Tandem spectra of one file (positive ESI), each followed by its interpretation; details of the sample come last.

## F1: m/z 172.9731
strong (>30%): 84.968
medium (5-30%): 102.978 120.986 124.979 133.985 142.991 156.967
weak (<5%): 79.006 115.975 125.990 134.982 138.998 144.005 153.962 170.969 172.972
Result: Likely inorganic or metal-containing ion. Confidence 0.80. RT = 1.6 min

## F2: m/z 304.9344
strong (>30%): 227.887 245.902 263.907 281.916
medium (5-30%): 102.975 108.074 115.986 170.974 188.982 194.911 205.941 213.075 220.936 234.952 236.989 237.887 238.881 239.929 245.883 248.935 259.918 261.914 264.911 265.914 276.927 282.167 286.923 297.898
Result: Likely inorganic or metal-containing ion. This scan alone may not settle the call. Confidence 0.77. RT = 1.6 min

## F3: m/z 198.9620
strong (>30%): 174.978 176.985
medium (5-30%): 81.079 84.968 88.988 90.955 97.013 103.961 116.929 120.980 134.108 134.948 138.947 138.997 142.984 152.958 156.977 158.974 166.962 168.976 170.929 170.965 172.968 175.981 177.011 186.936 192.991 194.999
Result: Likely inorganic or metal-containing ion. This scan alone may not settle the call. Confidence 0.76. RT = 1.6 min

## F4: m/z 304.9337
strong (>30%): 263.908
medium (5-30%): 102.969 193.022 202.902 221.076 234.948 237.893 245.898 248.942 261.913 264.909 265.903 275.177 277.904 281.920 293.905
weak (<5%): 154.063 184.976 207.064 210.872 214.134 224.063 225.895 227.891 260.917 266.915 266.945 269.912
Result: Likely inorganic or metal-containing ion. This scan alone may not settle the call. Confidence 0.76. RT = 1.6 min

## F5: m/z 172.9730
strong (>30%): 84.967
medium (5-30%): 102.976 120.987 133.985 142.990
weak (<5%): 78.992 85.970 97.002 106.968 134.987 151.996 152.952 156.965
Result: Likely inorganic or metal-containing ion. Confidence 0.80. RT = 1.7 min

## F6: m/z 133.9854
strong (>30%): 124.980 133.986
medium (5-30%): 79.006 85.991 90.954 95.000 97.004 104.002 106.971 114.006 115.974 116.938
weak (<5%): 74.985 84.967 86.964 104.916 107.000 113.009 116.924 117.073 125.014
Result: Likely inorganic or metal-containing ion. This scan alone may not settle the call. Confidence 0.71. RT = 1.7 min

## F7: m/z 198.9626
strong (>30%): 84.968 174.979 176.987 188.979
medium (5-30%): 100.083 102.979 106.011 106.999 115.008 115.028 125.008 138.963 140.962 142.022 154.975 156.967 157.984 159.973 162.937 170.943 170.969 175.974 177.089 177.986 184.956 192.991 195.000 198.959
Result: Likely inorganic or metal-containing ion. This scan alone may not settle the call. Confidence 0.78. RT = 1.7 min

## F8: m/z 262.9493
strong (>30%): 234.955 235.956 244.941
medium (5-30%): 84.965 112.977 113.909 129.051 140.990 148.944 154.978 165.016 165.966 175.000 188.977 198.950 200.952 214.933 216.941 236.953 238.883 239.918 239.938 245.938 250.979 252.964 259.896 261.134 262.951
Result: Tentative composition C9H5Cl2O5+. This scan alone may not settle the call. RT = 1.7 min

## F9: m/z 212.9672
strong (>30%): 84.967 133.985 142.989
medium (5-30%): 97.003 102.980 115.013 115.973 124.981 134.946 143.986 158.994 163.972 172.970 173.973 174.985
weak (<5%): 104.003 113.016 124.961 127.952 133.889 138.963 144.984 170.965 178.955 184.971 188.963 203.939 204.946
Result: Likely inorganic or metal-containing ion. Confidence 0.80. RT = 1.7 min

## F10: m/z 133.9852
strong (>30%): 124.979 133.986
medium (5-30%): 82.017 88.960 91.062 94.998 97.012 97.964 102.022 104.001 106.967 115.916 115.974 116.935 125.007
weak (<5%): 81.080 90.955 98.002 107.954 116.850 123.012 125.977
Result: Likely inorganic or metal-containing ion. This scan alone may not settle the call. Confidence 0.77. RT = 1.7 min

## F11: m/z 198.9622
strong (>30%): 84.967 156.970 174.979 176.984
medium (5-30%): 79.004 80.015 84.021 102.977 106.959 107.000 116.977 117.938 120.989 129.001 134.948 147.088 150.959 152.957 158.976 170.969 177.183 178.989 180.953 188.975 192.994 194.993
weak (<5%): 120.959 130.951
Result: Likely inorganic or metal-containing ion. This scan alone may not settle the call. Confidence 0.78. RT = 1.7 min

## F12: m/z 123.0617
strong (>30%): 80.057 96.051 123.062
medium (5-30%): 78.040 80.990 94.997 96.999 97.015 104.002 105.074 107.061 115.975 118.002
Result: Losses from the precursor: HCN to 96.051, HNCO to 80.057, CH3NO to 78.040. RT = 1.7 min

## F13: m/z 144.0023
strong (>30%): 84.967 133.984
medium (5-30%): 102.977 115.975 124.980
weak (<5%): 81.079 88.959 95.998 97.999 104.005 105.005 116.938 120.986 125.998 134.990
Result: Likely inorganic or metal-containing ion. Confidence 0.80. RT = 1.7 min

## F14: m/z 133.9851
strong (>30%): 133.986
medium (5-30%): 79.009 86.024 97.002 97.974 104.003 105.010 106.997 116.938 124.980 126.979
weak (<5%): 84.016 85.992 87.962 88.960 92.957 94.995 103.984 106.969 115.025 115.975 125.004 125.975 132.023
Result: Likely inorganic or metal-containing ion. This scan alone may not settle the call. Confidence 0.73. RT = 1.7 min

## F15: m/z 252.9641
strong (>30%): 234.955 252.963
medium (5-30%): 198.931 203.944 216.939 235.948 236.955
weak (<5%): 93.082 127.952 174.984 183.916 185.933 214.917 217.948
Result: Likely inorganic or metal-containing ion. Confidence 0.80. RT = 1.7 min

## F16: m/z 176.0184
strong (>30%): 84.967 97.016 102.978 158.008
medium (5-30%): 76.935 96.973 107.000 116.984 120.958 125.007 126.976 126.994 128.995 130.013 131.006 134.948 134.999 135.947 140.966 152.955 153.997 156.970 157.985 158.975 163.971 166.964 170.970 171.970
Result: Losses from the precursor: H2O to 158.008, CH2O2 to 130.013. RT = 1.7 min

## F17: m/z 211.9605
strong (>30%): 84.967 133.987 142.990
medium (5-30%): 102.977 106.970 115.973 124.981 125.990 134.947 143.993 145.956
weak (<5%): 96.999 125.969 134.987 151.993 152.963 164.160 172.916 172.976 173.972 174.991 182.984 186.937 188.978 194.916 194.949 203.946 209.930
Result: Likely inorganic or metal-containing ion. Confidence 0.80. RT = 1.7 min

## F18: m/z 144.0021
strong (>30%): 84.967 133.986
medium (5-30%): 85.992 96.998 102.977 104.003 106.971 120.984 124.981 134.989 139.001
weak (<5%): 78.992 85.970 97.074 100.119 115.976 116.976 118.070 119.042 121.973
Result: Likely inorganic or metal-containing ion. Confidence 0.80. RT = 1.7 min

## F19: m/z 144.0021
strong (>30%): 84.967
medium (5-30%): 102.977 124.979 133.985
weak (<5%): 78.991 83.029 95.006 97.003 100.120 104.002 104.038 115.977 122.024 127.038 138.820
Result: Likely inorganic or metal-containing ion. Confidence 0.80. RT = 1.7 min

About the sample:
Species: Mus musculus
MS platform: impact
Study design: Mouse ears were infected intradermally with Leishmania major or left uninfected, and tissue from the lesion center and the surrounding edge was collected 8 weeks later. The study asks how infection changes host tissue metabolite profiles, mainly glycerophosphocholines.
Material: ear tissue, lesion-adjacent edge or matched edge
Time: 8 weeks post-infection
Extract: organic (dichloromethane:methanol 3:1)
Treatment: Leishmania major infection
Dataset: Leishmania major ear infection Apr 2017
Repository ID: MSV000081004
